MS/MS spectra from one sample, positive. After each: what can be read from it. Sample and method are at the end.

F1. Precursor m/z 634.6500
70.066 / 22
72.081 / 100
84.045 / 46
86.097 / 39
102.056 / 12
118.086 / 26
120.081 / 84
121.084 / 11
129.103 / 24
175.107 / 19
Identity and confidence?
Ranked ion formulas (unconfirmed): C42H84NO2+, score 0.89. Under C42H84NO2+: main product ions: 120.081 C8H10N+, 118.086 C5H12NO2+, 102.056 C4H8NO2+, 86.097 C5H12N+, 84.045 C4H6NO+, 72.081 C4H10N+, 70.066 C4H8N+. Retention 214 s.

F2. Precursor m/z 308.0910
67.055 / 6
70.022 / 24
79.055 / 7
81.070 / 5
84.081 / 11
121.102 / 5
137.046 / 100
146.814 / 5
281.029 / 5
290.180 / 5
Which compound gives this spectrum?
By mass alone: 84.081 C5H10N+, 79.055 C6H7+, 67.055 C5H7+. Retention 216 s.

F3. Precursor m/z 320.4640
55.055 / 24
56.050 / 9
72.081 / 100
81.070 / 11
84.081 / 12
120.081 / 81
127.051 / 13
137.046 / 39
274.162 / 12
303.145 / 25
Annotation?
By mass alone: 120.081 C8H10N+, 84.081 C5H10N+, 81.070 C6H9+, 72.081 C4H10N+, 56.050 C3H6N+, 55.055 C4H7+. Retention 215 s.

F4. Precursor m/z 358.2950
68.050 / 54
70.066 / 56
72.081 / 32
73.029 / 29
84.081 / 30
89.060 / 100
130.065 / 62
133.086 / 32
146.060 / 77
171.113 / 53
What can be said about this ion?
Tentative composition C20H40NO4+. This scan alone may not settle the call. Estimated probability 0.81. Retention 222 s.
Assigned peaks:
73.029 = C3H5O2+

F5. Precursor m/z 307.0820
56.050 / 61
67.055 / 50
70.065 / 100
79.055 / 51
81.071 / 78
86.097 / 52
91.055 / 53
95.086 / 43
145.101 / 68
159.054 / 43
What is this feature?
Tentative composition C16H11N4O3+. The call may need more than this one scan. Retention 216 s.

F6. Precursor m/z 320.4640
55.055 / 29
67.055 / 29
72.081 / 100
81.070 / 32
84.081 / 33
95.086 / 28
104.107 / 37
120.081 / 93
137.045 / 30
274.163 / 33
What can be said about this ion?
By mass alone: 120.081 C8H10N+, 104.107 C5H14NO+, 95.086 C7H11+, 84.081 C5H10N+, 81.070 C6H9+, 72.081 C4H10N+, 67.055 C5H7+, 55.055 C4H7+. Retention 221 s.

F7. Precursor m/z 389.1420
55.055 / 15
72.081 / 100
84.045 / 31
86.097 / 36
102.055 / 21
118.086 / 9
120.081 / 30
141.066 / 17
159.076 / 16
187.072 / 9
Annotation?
By mass alone: 120.081 C8H10N+, 118.086 C5H12NO2+, 102.055 C4H8NO2+, 86.097 C5H12N+, 84.045 C4H6NO+, 72.081 C4H10N+, 55.055 C4H7+. Retention 213 s.

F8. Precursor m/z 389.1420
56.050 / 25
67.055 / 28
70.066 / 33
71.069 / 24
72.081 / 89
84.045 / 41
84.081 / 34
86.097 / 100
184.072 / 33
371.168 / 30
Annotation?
By mass alone: 86.097 C5H12N+, 84.081 C5H10N+, 84.045 C4H6NO+, 72.081 C4H10N+, 70.066 C4H8N+, 67.055 C5H7+, 56.050 C3H6N+. Retention 221 s.

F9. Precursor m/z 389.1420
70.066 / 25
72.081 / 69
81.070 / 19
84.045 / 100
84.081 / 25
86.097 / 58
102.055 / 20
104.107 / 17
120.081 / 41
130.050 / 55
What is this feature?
By mass alone: 130.050 C5H8NO3+, 104.107 C5H14NO+, 102.055 C4H8NO2+, 86.097 C5H12N+, 84.081 C5H10N+, 84.045 C4H6NO+, 81.070 C6H9+, 72.081 C4H10N+, 70.066 C4H8N+. Retention 218 s.

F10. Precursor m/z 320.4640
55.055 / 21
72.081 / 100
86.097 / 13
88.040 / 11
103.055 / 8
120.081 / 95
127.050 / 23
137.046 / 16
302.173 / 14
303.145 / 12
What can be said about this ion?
By mass alone: 120.081 C8H10N+, 103.055 C8H7+, 88.040 C3H6NO2+, 86.097 C5H12N+, 72.081 C4H10N+, 55.055 C4H7+. Retention 214 s.

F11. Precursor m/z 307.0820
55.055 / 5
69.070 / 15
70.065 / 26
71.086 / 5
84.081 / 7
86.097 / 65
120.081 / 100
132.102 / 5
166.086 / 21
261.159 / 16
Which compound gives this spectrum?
By mass alone: 120.081 C8H10N+, 86.097 C5H12N+, 84.081 C5H10N+, 70.065 C4H8N+, 69.070 C5H9+, 55.055 C4H7+. Retention 222 s.

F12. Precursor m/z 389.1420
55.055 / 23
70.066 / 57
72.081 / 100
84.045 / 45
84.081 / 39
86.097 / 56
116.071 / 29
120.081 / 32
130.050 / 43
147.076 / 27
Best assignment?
By mass alone: 130.050 C5H8NO3+, 116.071 C5H10NO2+, 86.097 C5H12N+, 84.081 C5H10N+, 84.045 C4H6NO+, 72.081 C4H10N+, 70.066 C4H8N+, 55.055 C4H7+. Retention 216 s.

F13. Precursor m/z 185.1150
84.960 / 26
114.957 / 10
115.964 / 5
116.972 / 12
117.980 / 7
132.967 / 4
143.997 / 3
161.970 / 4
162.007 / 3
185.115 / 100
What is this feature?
Likely inorganic or metal-containing ion. This scan alone may not settle the call. Estimated probability 0.78. Retention 215 s.

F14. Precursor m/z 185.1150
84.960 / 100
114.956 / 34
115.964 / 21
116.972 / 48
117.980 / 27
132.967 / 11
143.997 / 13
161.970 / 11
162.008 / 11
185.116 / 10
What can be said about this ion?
Likely inorganic or metal-containing ion. This scan alone may not settle the call. Estimated probability 0.78. Retention 210 s.

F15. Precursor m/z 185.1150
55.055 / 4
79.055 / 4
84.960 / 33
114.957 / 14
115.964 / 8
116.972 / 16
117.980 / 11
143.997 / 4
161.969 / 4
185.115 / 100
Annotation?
Likely inorganic or metal-containing ion. This scan alone may not settle the call. Estimated probability 0.78. Retention 212 s.

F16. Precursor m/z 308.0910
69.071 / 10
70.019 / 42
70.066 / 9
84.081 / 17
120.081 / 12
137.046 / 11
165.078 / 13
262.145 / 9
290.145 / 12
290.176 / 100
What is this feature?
By mass alone: 84.081 C5H10N+, 70.066 C4H8N+, 69.071 C5H9+. Retention 220 s.

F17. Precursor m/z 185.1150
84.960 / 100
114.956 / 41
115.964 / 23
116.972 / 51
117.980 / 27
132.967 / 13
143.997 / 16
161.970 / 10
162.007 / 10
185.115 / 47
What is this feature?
Likely inorganic or metal-containing ion. This scan alone may not settle the call. Estimated probability 0.78. Retention 219 s.

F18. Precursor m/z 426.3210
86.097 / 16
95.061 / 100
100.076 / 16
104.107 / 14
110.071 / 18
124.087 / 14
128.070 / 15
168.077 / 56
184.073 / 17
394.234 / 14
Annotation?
By mass alone: 104.107 C5H14NO+, 95.061 C5H7N2+, 86.097 C5H12N+. Retention 215 s.

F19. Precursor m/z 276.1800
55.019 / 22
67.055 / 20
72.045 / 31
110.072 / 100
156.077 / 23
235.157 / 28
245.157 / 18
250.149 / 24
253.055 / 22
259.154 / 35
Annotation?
C13H26NO5+; most likely C13H25NO5 as [M+H]+. No structure assigned. This scan alone may not settle the call. Estimated probability 0.89. Retention 213 s.
Assigned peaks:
259.154 = C13H23O5+ (NH3 lost)
72.045 = C3H6NO+
67.055 = C5H7+
55.019 = C3H3O+

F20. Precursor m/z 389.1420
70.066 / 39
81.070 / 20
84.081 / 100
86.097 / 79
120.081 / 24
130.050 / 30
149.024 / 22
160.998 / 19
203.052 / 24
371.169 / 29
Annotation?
By mass alone: 86.097 C5H12N+, 84.081 C5H10N+, 81.070 C6H9+, 70.066 C4H8N+. Retention 210 s.

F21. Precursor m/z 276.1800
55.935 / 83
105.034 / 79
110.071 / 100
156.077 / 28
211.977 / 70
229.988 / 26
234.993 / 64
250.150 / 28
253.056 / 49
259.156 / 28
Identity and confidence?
The ion is C13H26NO5+. This scan alone may not settle the call. Some main peaks are unassigned, so the spectrum may be mixed. Retention 212 s.

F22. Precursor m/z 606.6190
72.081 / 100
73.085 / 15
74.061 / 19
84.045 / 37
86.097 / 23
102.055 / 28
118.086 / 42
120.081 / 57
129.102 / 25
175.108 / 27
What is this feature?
Ranked ion formulas (unconfirmed): C40H80NO2+, score 0.57. Under C40H80NO2+: fragments: 120.081 C8H10N+, 118.086 C5H12NO2+, 102.055 C4H8NO2+, 86.097 C5H12N+, 84.045 C4H6NO+, 74.061 C3H8NO+, 72.081 C4H10N+. Retention 215 s.

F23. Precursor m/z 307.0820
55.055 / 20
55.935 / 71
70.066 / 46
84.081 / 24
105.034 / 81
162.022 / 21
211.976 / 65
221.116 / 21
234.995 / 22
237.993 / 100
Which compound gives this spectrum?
By mass alone: 84.081 C5H10N+, 70.066 C4H8N+, 55.055 C4H7+. Retention 211 s.

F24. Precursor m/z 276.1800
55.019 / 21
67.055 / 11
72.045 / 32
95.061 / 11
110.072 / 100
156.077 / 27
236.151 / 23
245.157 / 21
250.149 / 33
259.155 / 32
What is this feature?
C13H26NO5+; most likely C13H25NO5 as [M+H]+. No structure assigned. This scan alone may not settle the call. Estimated probability 0.88. Retention 215 s.
Assigned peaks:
259.155 = C13H23O5+ (NH3 lost)
236.151 = C10H22NO5+ (C3H4 lost)
72.045 = C3H6NO+
67.055 = C5H7+
55.019 = C3H3O+

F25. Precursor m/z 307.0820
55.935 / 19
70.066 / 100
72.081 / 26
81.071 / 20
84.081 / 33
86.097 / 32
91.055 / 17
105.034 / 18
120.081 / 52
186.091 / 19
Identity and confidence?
By mass alone: 120.081 C8H10N+, 91.055 C7H7+, 86.097 C5H12N+, 84.081 C5H10N+, 81.071 C6H9+, 72.081 C4H10N+, 70.066 C4H8N+. Retention 213 s.

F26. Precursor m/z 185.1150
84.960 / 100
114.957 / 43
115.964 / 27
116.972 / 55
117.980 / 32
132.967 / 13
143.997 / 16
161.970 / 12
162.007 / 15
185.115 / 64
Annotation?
Likely inorganic or metal-containing ion. This scan alone may not settle the call. Estimated probability 0.78. Retention 218 s.

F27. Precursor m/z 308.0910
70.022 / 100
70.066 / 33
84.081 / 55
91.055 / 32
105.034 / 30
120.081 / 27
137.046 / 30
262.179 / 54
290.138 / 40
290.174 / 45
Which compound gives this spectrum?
Tentative composition C17H11N5Na+. This scan alone may not settle the call. Retention 211 s.

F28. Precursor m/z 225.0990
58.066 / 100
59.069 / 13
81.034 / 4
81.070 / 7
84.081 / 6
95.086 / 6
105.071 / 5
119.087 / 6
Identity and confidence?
Ranked ion formulas (unconfirmed): C9H13N4O3+, score 0.25. By mass alone: 119.087 C9H11+, 95.086 C7H11+, 84.081 C5H10N+, 81.070 C6H9+, 58.066 C3H8N+. Retention 213 s.

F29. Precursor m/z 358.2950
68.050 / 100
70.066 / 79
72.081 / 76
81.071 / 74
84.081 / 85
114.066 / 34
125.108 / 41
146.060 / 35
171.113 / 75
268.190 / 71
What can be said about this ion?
Tentative composition C20H40NO4+. This scan alone may not settle the call. Estimated probability 0.79. Retention 221 s.
Assigned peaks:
84.081 = C5H10N+
81.071 = C6H9+
72.081 = C4H10N+
70.066 = C4H8N+
68.050 = C4H6N+

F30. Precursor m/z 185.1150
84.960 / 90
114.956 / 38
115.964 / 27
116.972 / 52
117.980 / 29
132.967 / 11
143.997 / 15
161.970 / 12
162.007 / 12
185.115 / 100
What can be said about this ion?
Likely inorganic or metal-containing ion. This scan alone may not settle the call. Estimated probability 0.78. Retention 217 s.

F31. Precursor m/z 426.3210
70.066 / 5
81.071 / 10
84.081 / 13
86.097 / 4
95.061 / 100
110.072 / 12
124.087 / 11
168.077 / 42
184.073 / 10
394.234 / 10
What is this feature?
By mass alone: 95.061 C5H7N2+, 84.081 C5H10N+, 81.071 C6H9+, 70.066 C4H8N+. Retention 211 s.

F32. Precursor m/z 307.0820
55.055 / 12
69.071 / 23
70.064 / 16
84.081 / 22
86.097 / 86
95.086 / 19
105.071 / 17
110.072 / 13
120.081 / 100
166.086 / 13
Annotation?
By mass alone: 120.081 C8H10N+, 105.071 C8H9+, 95.086 C7H11+, 86.097 C5H12N+, 84.081 C5H10N+, 70.064 C4H8N+, 69.071 C5H9+, 55.055 C4H7+. Retention 220 s.

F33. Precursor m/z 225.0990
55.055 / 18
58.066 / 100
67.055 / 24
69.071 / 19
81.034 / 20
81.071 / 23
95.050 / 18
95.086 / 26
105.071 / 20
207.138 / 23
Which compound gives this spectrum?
Ranked ion formulas (unconfirmed): C9H13N4O3+, score 0.14. By mass alone: 105.071 C8H9+, 95.086 C7H11+, 81.071 C6H9+, 69.071 C5H9+, 67.055 C5H7+, 58.066 C3H8N+, 55.055 C4H7+. Retention 214 s.

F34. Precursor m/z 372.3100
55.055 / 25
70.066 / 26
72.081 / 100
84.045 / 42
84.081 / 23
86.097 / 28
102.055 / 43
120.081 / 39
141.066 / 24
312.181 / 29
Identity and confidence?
Ranked ion formulas (unconfirmed): C21H42NO4+, score 0.43. By mass alone: 120.081 C8H10N+, 102.055 C4H8NO2+, 86.097 C5H12N+, 84.081 C5H10N+, 84.045 C4H6NO+, 72.081 C4H10N+, 70.066 C4H8N+, 55.055 C4H7+. Retention 215 s.

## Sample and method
Organism or sample type: Papio
Acquired on: Q Exactive
Preparation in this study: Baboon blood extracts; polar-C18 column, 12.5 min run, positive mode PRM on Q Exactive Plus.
Material: blood
Method: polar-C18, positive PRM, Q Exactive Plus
Title: Massive UTEP BB Pos PRM 04192019
